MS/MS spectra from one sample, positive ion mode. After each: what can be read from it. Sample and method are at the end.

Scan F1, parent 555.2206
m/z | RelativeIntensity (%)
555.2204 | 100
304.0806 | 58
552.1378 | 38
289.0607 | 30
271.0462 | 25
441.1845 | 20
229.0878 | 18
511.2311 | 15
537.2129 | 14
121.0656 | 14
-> Ion formula probably C28H36NaO10+. This scan alone may not settle the call. tR 202 s.

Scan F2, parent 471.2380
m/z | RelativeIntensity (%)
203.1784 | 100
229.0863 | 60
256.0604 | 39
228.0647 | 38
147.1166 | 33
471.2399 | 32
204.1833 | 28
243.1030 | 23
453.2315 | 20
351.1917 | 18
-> Ion formula probably C27H35O7+. Another ion of the same compound would help confirm this. tR 204 s.

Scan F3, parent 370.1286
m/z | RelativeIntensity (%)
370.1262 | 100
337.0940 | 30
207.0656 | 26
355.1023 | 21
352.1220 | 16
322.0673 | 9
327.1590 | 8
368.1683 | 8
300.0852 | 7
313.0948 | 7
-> Ion formula probably C20H20NO6+. tR 204 s.

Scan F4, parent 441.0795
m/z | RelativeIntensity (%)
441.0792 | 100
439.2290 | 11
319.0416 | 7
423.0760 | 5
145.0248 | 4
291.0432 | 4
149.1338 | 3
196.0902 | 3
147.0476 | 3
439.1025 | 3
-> Ion formula probably C20H18NaO10+. This scan alone may not settle the call. tR 205 s.

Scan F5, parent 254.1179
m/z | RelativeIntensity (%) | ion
105.0337 | 100 | C7H5O+
254.1171 | 30 | precursor
106.0370 | 13 | 
77.0387 | 2 | 
176.0426 | 2 | 
-> Ion formula probably C16H16NO2+. This scan alone may not settle the call. tR 205 s.

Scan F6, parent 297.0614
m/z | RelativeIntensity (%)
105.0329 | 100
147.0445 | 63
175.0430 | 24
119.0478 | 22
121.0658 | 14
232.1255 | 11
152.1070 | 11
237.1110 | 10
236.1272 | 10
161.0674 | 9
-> No confident formula. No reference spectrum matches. tR 206 s.

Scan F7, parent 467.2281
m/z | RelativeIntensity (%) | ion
203.1809 | 100 | 
201.1639 | 36 | C15H21+
145.0508 | 28 | 
127.0393 | 21 | C6H7O3+
467.2241 | 19 | precursor
145.1017 | 18 | C11H13+
409.1873 | 17 | C21H29O8+ (C3H6O lost)
105.0186 | 15 | C3H5O4+
161.1329 | 13 | C12H17+
109.0280 | 13 | C6H5O2+
-> Ion formula probably C24H35O9+. tR 207 s.

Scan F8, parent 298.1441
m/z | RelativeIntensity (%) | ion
298.1438 | 100 | precursor
147.0443 | 99 | C9H7O2+ coumaroyl acylium
121.0647 | 57 | C8H9O+
119.0492 | 12 | C8H7O+
178.0861 | 12 | C10H12NO2+
152.1077 | 11 | C9H14NO+ from *N(C)CCc1ccc(O)cc1
148.0479 | 9 | 
122.0668 | 4 | 
175.0389 | 3 | 
-> [M+H]+ of C18H19NO3, probably CN(CCc1ccc(O)cc1)C(=O)C=Cc1ccc(O)cc1. tR 208 s.
Possible structures for C18H19NO3 [M+H]+ (probability): CN(CCc1ccc(O)cc1)C(=O)C=Cc1ccc(O)cc1: 72% | none of these: 28%

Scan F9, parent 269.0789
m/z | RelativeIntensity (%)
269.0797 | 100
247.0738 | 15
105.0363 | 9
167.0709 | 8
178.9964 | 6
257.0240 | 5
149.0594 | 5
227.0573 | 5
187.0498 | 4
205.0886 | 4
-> Low-mass fragments fit 167.0709 C9H11O3+. No confident formula. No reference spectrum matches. tR 210 s.

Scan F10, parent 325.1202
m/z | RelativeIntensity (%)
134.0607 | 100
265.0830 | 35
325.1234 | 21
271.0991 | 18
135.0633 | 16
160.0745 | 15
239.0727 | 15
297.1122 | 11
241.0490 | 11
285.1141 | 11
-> Ion formula probably C18H17N2O4+. This scan alone may not settle the call. tR 210 s.

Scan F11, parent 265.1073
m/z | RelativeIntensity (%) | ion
173.0593 | 100 | C11H9O2+ (C3H8O3 lost)
229.0866 | 91 | C14H13O3+ (2 H2O lost)
205.0881 | 75 | 
190.0632 | 73 | C11H10O3+•
145.0650 | 70 | C10H9O+
117.0708 | 42 | 
217.0843 | 39 | 
187.0424 | 27 | 
174.0653 | 25 | 
115.0527 | 25 | 
-> The ion is C14H17O5+. This scan alone may not settle the call. tR 211 s.

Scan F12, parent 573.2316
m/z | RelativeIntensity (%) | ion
573.2312 | 100 | precursor
312.1215 | 95 | C15H20O7+•
345.2419 | 26 | C22H33O3+
313.1228 | 21 | 
349.1411 | 15 | C20H22NaO4+
315.0836 | 14 | C15H16NaO6+
459.1982 | 10 | C23H32NaO8+
477.2129 | 9 | C25H33O9+ (C3H5NaO2 lost)
571.2867 | 8 | 
529.2394 | 7 | C27H38NaO9+ (CO2 lost)
-> Ion formula probably C28H38NaO11+. tR 211 s.

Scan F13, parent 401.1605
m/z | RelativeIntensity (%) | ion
105.0337 | 100 | C7H5O+
217.0885 | 18 | 
383.1484 | 12 | C22H23O6+ (H2O lost)
167.0699 | 11 | C9H11O3+
331.1178 | 10 | C18H19O6+ (C4H6O lost)
330.1086 | 8 | 
247.1003 | 8 | 
205.0857 | 7 | C12H13O3+
401.1598 | 7 | precursor
351.1228 | 6 | C21H19O5+ (CH6O2 lost)
-> Ion C22H25O7+, likely [M+H]+ of C22H24O7; structure open. This scan alone may not settle the call. tR 211 s.

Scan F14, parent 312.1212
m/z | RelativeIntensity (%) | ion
312.1218 | 100 | precursor
233.0808 | 22 | C13H13O4+ (C3H6NNa lost)
293.1018 | 11 | 
294.1084 | 7 | 
234.0860 | 7 | 
275.0924 | 4 | 
205.0493 | 4 | C11H9O4+
221.0435 | 2 | 
215.0688 | 1 | 
276.0967 | 1 | 
-> Ion C16H19NNaO4+, likely [M+Na]+ of C16H19NO4; structure open. Class: Quinolines and derivatives. Another ion of the same compound would help confirm this. tR 212 s.

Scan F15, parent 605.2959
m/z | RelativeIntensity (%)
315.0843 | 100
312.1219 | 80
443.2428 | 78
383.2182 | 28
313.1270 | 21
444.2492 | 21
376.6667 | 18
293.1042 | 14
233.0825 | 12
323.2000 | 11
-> Ion formula probably C32H45O11+. This scan alone may not settle the call. tR 213 s.

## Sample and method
Organism or sample type: Citrus sinensis
Instrument: maXis 4G
Preparation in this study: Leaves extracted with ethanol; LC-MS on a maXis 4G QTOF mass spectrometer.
Material: leaf
Extract: ethanol
Method: maXis 4G LC-MS
Title: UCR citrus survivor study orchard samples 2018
